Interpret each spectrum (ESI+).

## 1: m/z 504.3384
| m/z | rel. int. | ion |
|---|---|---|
| 87.0442 | 7 | C4H7O2+ |
| 89.0599 | 100 | C4H9O2+ |
| 103.0753 | 3 |  |
| 107.0705 | 3 |  |
| 117.0547 | 2 |  |
| 117.0912 | 2 |  |
| 131.0707 | 3 |  |
| 133.0861 | 69 | C6H13O3+ |
| 147.1020 | 2 |  |
| 177.1125 | 19 | C8H17O4+ |
| 221.1395 | 3 |  |
| 239.1490 | 2 |  |
| 283.1742 | 4 |  |
| 327.2012 | 3 |  |
| 371.2283 | 16 | C16H35O9+ (C6H15NO2 lost) |
| 429.2701 | 4 | C19H41O10+ (C3H9NO lost) |
| 447.3471 | 4 |  |
| 487.3147 | 4 |  |
Which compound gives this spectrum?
[M+NH4]+ of C22H46O11; a weak lead is OCCOCCOCCOCCOCCCCOCCOCCOCCOCCOCCO or something close to it. Likely class: Organooxygen compounds. (p = 0.52). Retention time: 4.8 min.
Chance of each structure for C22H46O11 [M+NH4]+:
CCOCCOCCOCCOCCOCCOCCOCCOCCOCCOCCO, p=30%
OCCOCCOCCOCCOCCCCOCCOCCOCCOCCOCCO, p=3%
other, p=67%

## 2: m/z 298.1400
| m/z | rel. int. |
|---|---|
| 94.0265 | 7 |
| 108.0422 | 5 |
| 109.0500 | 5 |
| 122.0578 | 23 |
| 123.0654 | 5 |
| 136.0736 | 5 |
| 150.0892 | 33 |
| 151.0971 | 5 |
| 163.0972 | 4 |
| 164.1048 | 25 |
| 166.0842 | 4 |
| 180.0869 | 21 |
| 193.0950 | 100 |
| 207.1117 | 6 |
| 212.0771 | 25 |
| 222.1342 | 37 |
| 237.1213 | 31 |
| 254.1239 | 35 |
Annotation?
Low-mass fragments fit 123.0654 C4H11O4+, 109.0500 C3H9O4+. Formula: undetermined. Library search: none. Retention time: 4.8 min.

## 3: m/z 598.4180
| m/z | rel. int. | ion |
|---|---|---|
| 100.1123 | 15 | C6H14N+ |
| 128.0708 | 12 | C6H10NO2+ |
| 182.1542 | 20 | C11H20NO+ |
| 209.1652 | 19 | C12H21N2O+ |
| 210.1493 | 100 | C12H20NO2+ |
| 227.1759 | 12 | C12H23N2O2+ |
| 228.1597 | 17 | C12H22NO3+ |
| 244.2019 | 8 | C12H26N3O2+ |
| 336.2284 | 12 | C18H30N3O3+ |
| 337.2123 | 25 | C18H29N2O4+ |
| 354.2396 | 10 | C18H32N3O4+ |
| 355.2233 | 8 | C18H31N2O5+ |
| 453.3450 | 7 | C24H45N4O4+ (C6H11NO3 lost) |
| 471.3560 | 8 |  |
| 563.3817 | 7 | C30H51N4O6+ (H2O + NH3 lost) |
| 580.4074 | 27 | C30H54N5O6+ (H2O lost) |
| 581.3922 | 14 | C30H53N4O7+ (NH3 lost) |
| 598.4191 | 61 | C30H56N5O7+ precursor |
Identity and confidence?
Likely formula C30H55N5O7 ([M+H]+, ion C30H56N5O7+). (p = 0.89). Retention time: 4.9 min.

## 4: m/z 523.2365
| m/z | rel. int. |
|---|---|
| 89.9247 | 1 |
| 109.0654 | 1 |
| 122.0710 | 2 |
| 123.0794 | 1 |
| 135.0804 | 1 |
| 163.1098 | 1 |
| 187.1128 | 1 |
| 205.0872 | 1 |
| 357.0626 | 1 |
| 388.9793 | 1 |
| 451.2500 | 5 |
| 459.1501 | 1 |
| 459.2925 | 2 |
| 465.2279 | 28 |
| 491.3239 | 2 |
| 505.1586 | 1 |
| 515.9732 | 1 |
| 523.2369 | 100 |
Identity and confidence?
Ion formula C21H40NaO13+; adduct and structure open. Another ion of the same compound would help confirm this. Retention time: 4.9 min.

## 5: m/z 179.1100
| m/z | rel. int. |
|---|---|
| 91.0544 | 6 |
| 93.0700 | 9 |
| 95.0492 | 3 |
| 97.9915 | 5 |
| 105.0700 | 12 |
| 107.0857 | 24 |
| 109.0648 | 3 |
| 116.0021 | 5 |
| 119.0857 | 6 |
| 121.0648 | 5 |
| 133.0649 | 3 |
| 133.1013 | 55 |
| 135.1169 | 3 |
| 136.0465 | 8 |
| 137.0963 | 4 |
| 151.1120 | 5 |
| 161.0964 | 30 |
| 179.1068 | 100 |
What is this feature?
Formula: undetermined. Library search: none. Retention time: 4.9 min.

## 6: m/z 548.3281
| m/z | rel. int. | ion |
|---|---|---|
| 87.0442 | 7 | C4H7O2+ |
| 89.0598 | 54 | C4H9O2+ from *CCOCCO |
| 117.0548 | 100 | C5H9O3+ |
| 133.0861 | 40 | C6H13O3+ from *CCOCCOCCO |
| 161.0811 | 11 | C7H13O4+ |
| 177.1123 | 10 | C8H17O4+ from *CCOCCOCCOCCO |
| 531.3010 | 3 |  |
What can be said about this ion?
[M+NH4]+ of C23H46O13, probably COC(=O)COCCOCCOCCOCCOCCOCCOCCOCCOCCOCCO. Likely class: Carboxylic acids and derivatives. (p = 0.73). Retention time: 4.9 min.
Chance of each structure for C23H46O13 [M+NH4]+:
COC(=O)COCCOCCOCCOCCOCCOCCOCCOCCOCCOCCO, p=73%
O=C(O)CCOCCOCCOCCOCCOCCOCCOCCOCCOCCOCCO, p=4%
other, p=23%

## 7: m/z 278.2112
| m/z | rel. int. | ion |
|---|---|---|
| 91.0543 | 43 | C7H7+ (C10H21NO2 lost) |
| 186.1491 | 25 | C10H20NO2+ (C7H8 lost) |
| 278.2114 | 100 | C17H28NO2+ precursor |
Identity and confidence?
Likely formula C17H28NO2 ([M]+, ion C17H28NO2+). (p = 0.91). Retention time: 5.0 min.
Chance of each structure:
C[N+](C)(CCCCCCCC(=O)O)Cc1ccccc1 as [M]+ (in silico), p=18%
10-(benzylamino)decanoic acid, O=C(O)CCCCCCCCCNCc1ccccc1 as [M+H]+, p=4%
other, p=78%

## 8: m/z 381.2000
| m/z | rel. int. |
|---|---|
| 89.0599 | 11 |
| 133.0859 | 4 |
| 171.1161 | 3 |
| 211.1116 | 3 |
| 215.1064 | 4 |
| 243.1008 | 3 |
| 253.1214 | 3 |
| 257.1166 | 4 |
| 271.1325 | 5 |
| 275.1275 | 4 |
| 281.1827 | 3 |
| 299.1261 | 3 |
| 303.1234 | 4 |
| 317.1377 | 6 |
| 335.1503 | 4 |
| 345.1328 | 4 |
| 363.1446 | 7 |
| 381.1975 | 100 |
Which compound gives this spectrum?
Low-mass fragments fit 133.0859 C6H13O3+, 89.0599 C4H9O2+. Often a marker: 133.0859 (polyethylene glycol unit), 89.0599 (polyethylene glycol unit); isomers are possible. Formula: undetermined. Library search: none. Retention time: 5.0 min.

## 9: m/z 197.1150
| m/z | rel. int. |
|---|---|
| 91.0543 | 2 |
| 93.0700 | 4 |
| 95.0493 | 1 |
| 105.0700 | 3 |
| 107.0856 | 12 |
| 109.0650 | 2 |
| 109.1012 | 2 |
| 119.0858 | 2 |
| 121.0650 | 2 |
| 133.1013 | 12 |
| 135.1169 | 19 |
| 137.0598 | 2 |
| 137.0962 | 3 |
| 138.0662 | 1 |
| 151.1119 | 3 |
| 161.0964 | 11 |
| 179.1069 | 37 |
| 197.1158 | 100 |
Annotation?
Ion formula C9H18NaO3+; adduct and structure open. Another ion of the same compound would help confirm this. Retention time: 5.0 min.

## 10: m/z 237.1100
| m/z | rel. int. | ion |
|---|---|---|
| 91.0543 | 6 | C7H7+ (C4H11NaO4 lost) |
| 101.0598 | 6 | C5H9O2+ (C6H9NaO2 lost) |
| 105.0700 | 4 |  |
| 115.0543 | 4 | C9H7+ (C2H11NaO4 lost) |
| 117.0700 | 46 | C9H9+ (C2H9NaO4 lost) |
| 131.0857 | 39 | C10H11+ (CH7NaO4 lost) |
| 145.0650 | 9 | C10H9O+ (CH9NaO3 lost) |
| 149.0963 | 7 | C10H13O+ (CH5NaO3 lost) |
| 159.0807 | 97 | C11H11O+ (H7NaO3 lost) |
| 163.0756 | 4 | C10H11O2+ (CH7NaO2 lost) |
| 175.0757 | 5 |  |
| 177.0912 | 100 | C11H13O2+ (H5NaO2 lost) |
| 187.0756 | 45 |  |
| 191.1068 | 16 |  |
| 205.0862 | 27 |  |
| 219.1019 | 27 |  |
| 223.0968 | 4 |  |
| 237.1116 | 12 | C11H18NaO4+ precursor |
Identity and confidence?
Likely formula C11H18O4 ([M+Na]+, ion C11H18NaO4+). Another ion of the same compound would help confirm this. (p = 0.82). Retention time: 5.1 min.

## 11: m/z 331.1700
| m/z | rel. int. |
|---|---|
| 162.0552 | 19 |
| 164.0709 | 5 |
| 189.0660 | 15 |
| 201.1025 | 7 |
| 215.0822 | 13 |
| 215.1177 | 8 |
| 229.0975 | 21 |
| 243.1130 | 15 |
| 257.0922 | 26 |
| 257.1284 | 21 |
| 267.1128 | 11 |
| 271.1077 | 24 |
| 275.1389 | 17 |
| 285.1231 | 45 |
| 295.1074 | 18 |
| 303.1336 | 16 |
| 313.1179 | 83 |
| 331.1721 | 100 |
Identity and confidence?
Likely calcium adduct ion: CaC17H27N2O2+. (p = 0.59). Retention time: 5.1 min.

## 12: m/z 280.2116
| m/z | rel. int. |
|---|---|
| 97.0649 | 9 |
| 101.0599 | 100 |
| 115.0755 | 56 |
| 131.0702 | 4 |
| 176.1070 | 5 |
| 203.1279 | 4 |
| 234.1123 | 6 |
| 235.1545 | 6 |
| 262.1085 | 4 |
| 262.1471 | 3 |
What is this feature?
Formula candidates: C13H30NO5+, score 0.42. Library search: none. Retention time: 5.1 min.

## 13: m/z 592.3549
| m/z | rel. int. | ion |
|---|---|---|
| 87.0442 | 11 | C4H7O2+ |
| 89.0598 | 100 | C4H9O2+ from *CCOCCO |
| 103.0753 | 2 |  |
| 107.0704 | 4 |  |
| 117.0548 | 66 | C5H9O3+ |
| 117.0910 | 2 |  |
| 131.0702 | 4 |  |
| 133.0861 | 71 | C6H13O3+ from *CCOCCOCCO |
| 161.0810 | 7 | C7H13O4+ |
| 175.0963 | 3 |  |
| 177.1125 | 20 | C8H17O4+ from *CCOCCOCCOCCO |
| 221.1386 | 3 |  |
| 283.1753 | 2 |  |
| 447.3450 | 2 |  |
| 459.2792 | 7 | C20H43O11+ (C5H11NO3 lost) |
| 575.3302 | 2 |  |
Which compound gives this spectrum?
[M+NH4]+ of C25H50O14, probably COC(=O)COCCOCCOCCOCCOCCOCCOCCOCCOCCOCCOCCO. Likely class: Carboxylic acids and derivatives. (p = 0.73). Retention time: 5.1 min.
Chance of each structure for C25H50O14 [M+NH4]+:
COC(=O)COCCOCCOCCOCCOCCOCCOCCOCCOCCOCCOCCO, p=73%
other, p=27%

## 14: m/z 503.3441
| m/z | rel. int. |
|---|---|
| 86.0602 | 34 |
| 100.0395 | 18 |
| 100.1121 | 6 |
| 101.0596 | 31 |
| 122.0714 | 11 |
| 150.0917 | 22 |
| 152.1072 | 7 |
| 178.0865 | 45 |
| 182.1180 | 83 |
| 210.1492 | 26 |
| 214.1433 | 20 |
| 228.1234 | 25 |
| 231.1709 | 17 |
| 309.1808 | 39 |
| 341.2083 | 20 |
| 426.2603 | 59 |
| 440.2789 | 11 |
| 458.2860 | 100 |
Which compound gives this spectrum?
Precursor loses C2H7N to 458.2860. Low-mass fragments fit 152.1072 C9H14NO+, 150.0917 C9H12NO+, 122.0714 C6H8N3+, 101.0596 C5H9O2+, 100.1121 C6H14N+, 100.0395 C4H6NO2+, 86.0602 C4H8NO+. Formula candidates: C24H47N4O7+, score 0.19. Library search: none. Retention time: 5.2 min.

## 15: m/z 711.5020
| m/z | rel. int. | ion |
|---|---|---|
| 100.1120 | 40 | C6H14N+ |
| 114.0914 | 13 | C6H12NO+ |
| 128.0704 | 9 | C6H10NO2+ |
| 182.1548 | 27 | C11H20NO+ |
| 209.1656 | 31 | C12H21N2O+ |
| 210.1496 | 100 | C12H20NO2+ |
| 227.1770 | 7 |  |
| 336.2286 | 9 | C18H30N3O3+ |
| 337.2132 | 9 |  |
| 343.3074 | 7 | C18H39N4O2+ |
| 354.2399 | 7 | C18H32N3O4+ |
| 453.3427 | 8 |  |
| 580.4110 | 6 | C35H54N3O4+ (CH13N3O4 lost) |
| 582.3901 | 5 | C34H52N3O5+ (C2H15N3O3 lost) |
| 693.4892 | 7 |  |
Best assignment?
Ion formula probably C36H67N6O8+. (p = 0.75). Retention time: 5.2 min.

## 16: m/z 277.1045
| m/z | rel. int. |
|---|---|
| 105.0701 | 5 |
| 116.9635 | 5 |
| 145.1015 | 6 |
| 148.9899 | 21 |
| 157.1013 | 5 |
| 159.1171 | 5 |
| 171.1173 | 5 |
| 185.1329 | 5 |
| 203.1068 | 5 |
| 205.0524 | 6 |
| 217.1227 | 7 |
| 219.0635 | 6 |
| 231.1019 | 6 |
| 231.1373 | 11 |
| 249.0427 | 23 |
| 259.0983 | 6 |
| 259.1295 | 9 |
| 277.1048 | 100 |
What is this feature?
Ion formula C13H18NaO5+; adduct and structure open. Another ion of the same compound would help confirm this. Retention time: 5.2 min.

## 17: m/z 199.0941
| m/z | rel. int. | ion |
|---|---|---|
| 93.0700 | 6 | C7H9+ (CH7NaO4 lost) |
| 95.0856 | 4 | C7H11+ (CH5NaO4 lost) |
| 97.0649 | 1 | C6H9O+ (C2H7NaO3 lost) |
| 105.0702 | 1 | C8H9+ (H7NaO4 lost) |
| 106.9920 | 3 |  |
| 111.0442 | 1 | C6H7O2+ (C2H9NaO2 lost) |
| 111.0805 | 6 | C7H11O+ (CH5NaO3 lost) |
| 121.0649 | 12 | C8H9O+ (H7NaO3 lost) |
| 123.0805 | 7 | C8H11O+ (H5NaO3 lost) |
| 125.0027 | 8 |  |
| 139.0755 | 32 | C8H11O2+ (H5NaO2 lost) |
| 149.0600 | 4 |  |
| 158.0030 | 3 |  |
| 167.0705 | 16 |  |
| 176.0137 | 2 |  |
| 185.0810 | 10 |  |
| 186.0221 | 3 |  |
| 199.0943 | 100 | C8H16NaO4+ precursor |
What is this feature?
Likely formula C8H16O4 ([M+Na]+, ion C8H16NaO4+). Another ion of the same compound would help confirm this. (p = 0.84). Retention time: 5.2 min.

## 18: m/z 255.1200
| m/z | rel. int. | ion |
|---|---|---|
| 93.0701 | 6 | C7H9+ (C4H11NaO5 lost) |
| 107.0856 | 6 | C8H11+ (C3H9NaO5 lost) |
| 131.0861 | 8 | C10H11+ (CH9NaO5 lost) |
| 135.0804 | 9 | C9H11O+ (C2H9NaO4 lost) |
| 149.0965 | 8 | C10H13O+ (CH7NaO4 lost) |
| 159.0805 | 7 | C11H11O+ (H9NaO4 lost) |
| 163.0758 | 8 | C10H11O2+ (CH9NaO3 lost) |
| 177.0914 | 16 | C11H13O2+ (H7NaO3 lost) |
| 181.0869 | 6 | C10H13O3+ (CH7NaO2 lost) |
| 191.1066 | 10 |  |
| 195.1016 | 14 | C11H15O3+ (H5NaO2 lost) |
| 205.0863 | 8 |  |
| 209.1168 | 7 |  |
| 219.1025 | 6 |  |
| 223.0968 | 7 |  |
| 223.1452 | 7 |  |
| 237.1120 | 12 |  |
| 255.1203 | 100 | C11H20NaO5+ precursor |
Identity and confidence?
Likely formula C11H20O5 ([M+Na]+, ion C11H20NaO5+). This scan alone may not settle the call. (p = 0.78). Retention time: 5.2 min.

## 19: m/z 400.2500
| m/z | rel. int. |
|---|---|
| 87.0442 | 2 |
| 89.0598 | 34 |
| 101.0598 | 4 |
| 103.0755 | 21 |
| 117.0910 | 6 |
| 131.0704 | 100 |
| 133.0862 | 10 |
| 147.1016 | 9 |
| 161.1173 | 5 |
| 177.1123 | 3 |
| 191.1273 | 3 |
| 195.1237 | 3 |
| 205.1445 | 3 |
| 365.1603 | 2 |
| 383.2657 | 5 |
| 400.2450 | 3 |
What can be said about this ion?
Low-mass fragments fit 161.1173 C8H17O3+, 147.1016 C7H15O3+, 133.0862 C6H13O3+, 131.0704 C6H11O3+, 117.0910 C6H13O2+, 103.0755 C5H11O2+, 89.0598 C4H9O2+. Often a marker: 89.0598 (polyethylene glycol unit); isomers are possible. Formula candidates: C24H34NO4+, score 0.19. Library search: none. Retention time: 5.2 min.

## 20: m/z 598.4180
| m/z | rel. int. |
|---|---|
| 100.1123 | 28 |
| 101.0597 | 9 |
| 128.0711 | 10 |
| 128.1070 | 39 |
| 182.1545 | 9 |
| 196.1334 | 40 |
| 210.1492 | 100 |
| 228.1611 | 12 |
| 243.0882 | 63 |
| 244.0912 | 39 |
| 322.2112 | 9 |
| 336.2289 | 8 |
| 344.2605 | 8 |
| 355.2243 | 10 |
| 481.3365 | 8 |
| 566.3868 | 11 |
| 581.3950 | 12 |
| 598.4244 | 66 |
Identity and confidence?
Low-mass fragments fit 128.1070 C7H14NO+, 128.0711 C6H10NO2+, 101.0597 C5H9O2+, 100.1123 C6H14N+. Formula: undetermined. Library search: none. Retention time: 5.2 min.

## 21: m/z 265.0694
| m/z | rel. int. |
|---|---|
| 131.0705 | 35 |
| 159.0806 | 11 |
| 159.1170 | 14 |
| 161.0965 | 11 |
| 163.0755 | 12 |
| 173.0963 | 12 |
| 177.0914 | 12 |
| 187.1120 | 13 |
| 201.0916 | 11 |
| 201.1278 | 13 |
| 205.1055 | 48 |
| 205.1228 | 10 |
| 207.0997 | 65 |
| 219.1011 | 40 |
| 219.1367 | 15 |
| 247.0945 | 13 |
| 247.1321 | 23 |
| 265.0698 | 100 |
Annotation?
Ion formula C12H10N4NaO2+; adduct and structure open. Another ion of the same compound would help confirm this. Retention time: 5.3 min.

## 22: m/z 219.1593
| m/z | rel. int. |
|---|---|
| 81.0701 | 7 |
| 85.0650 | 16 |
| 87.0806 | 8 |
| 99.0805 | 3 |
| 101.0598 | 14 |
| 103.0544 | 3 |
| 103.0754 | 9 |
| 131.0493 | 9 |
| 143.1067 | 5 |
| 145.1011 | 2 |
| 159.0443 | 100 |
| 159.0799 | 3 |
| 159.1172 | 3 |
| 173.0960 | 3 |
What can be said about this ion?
Ion formula probably C11H23O4+. Some main peaks are unassigned, so the spectrum may be mixed. Retention time: 5.3 min.

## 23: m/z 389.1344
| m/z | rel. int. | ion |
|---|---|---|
| 100.0758 | 79 | C5H10NO+ |
| 100.1123 | 14 | C6H14N+ |
| 101.0793 | 17 |  |
| 113.0599 | 58 | C6H9O2+ |
| 114.0635 | 21 |  |
| 160.0974 | 19 | C7H14NO3+ |
| 180.1385 | 16 |  |
| 210.1491 | 21 |  |
| 220.0585 | 12 |  |
| 241.0974 | 12 | C14H13N2O2+ (C5H8O5 lost) |
| 255.1128 | 15 | C15H15N2O2+ (C4H6O5 lost) |
| 283.1072 | 41 | C16H15N2O3+ (C3H6O4 lost) |
| 295.1092 | 11 |  |
| 311.1024 | 39 | C17H15N2O4+ (C2H6O3 lost) |
| 329.1133 | 100 | C17H17N2O5+ (C2H4O2 lost) |
| 339.0992 | 12 | C18H15N2O5+ (CH6O2 lost) |
| 343.1556 | 12 |  |
| 357.1080 | 63 | C18H17N2O6+ (CH4O lost) |
Identity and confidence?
Ion formula probably C19H21N2O7+. (p = 0.59). Retention time: 5.3 min.
Chance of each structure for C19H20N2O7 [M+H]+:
COC(=O)Cc1c(C)c2ccc(OCC(=O)N3CCNC3=O)c(C)c2oc1=O, p=19%
other, p=81%

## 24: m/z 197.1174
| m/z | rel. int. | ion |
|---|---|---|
| 93.0699 | 13 | C7H9+ (C4H8O3 lost) |
| 95.0857 | 17 | C7H11+ (C4H6O3 lost) |
| 107.0856 | 43 | C8H11+ (C3H6O3 lost) |
| 109.1013 | 30 | C8H13+ (C3H4O3 lost) |
| 119.0856 | 12 | C9H11+ (C2H6O3 lost) |
| 123.0805 | 13 | C8H11O+ (C3H6O2 lost) |
| 125.0962 | 14 | C8H13O+ (C3H4O2 lost) |
| 133.1012 | 31 | C10H13+ (CH2O2 + H2O lost) |
| 135.1169 | 39 | C10H15+ (CH2O3 lost) |
| 137.0599 | 16 | C8H9O2+ (C3H8O lost) |
| 137.0962 | 31 | C9H13O+ (C2H4O2 lost) |
| 138.0665 | 12 |  |
| 139.0755 | 12 | C8H11O2+ (C3H6O lost) |
| 151.1119 | 15 | C10H15O+ (CH2O2 lost) |
| 155.1069 | 81 | C9H15O2+ (C2H2O lost) |
| 161.0962 | 31 | C11H13O+ (2 H2O lost) |
| 179.1068 | 90 | C11H15O2+ (H2O lost) |
| 197.1165 | 100 | C11H17O3+ precursor |
Identity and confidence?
[M+H]+ of C11H16O3; best candidate, uncertain: Loliolide, CC1(C)CC(O)CC2(C)OC(=O)C=C12. (p = 0.54). Retention time: 5.3 min.
Chance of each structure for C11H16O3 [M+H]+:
Loliolide, CC1(C)CC(O)CC2(C)OC(=O)C=C12, p=54%
2-acetyl-4,4,6-trimethylcyclohexane-1,3-dione, CC(=O)C1C(=O)C(C)CC(C)(C)C1=O, p=3%
other, p=43%

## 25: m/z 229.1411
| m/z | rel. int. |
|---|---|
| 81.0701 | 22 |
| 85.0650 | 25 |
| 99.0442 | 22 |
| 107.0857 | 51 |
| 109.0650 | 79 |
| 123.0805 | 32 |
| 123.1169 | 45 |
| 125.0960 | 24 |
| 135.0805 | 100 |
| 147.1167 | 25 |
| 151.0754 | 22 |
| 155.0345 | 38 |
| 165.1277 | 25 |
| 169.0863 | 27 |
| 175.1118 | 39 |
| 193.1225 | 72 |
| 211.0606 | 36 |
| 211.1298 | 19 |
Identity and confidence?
Precursor loses H2O to 211.1298. Low-mass fragments fit 169.0863 C9H13O3+. Formula: undetermined. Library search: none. Retention time: 5.3 min.

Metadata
Organism: Pseudo-nitzschia subpacifica
Instrument: Q-Exactive
Preparation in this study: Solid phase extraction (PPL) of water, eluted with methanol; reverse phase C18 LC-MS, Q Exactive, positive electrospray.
Material: culture dissolved organic matter
Extract: filtered (DOM)
Dataset: Pseudonitzschia Metabolomes
